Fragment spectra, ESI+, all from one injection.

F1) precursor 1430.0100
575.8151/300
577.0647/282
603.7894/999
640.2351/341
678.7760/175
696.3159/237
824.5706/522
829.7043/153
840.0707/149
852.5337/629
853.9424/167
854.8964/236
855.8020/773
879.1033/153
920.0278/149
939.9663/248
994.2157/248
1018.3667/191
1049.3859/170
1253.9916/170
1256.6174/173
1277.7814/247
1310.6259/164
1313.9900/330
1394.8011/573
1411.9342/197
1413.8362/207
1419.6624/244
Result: Ion formula probably C79H147O17P2+. This ion alone may not settle the call. Much of the strong signal is not assigned to this ion. It comes off at 4029 s.

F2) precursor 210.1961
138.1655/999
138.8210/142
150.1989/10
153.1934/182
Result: Composition C12H24N3+; not identified further. A better scan would help confirm this. Much of the strong signal is not assigned to this ion. It comes off at 4030 s.

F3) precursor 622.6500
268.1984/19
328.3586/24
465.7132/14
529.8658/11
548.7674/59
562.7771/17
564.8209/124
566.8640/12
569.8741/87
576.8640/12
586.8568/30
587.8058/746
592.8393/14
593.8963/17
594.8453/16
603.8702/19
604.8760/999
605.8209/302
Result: Ion formula probably C41H84NO2+. A better scan would help confirm this. Much of the strong signal is not assigned to this ion. It comes off at 4030 s.

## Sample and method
Organism or sample type: Homo sapiens
Acquired on: LTQ Orbitrap Velos
Study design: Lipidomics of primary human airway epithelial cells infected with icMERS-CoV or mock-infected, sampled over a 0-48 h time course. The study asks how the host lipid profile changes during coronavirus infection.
Run details: method: lipidomics LC-MS/MS positive mode, HSS T3 column, LTQ Orbitrap Velos; time: 36 h; treatment: icMERS-CoV infection; material: primary human airway epithelial cells
Study: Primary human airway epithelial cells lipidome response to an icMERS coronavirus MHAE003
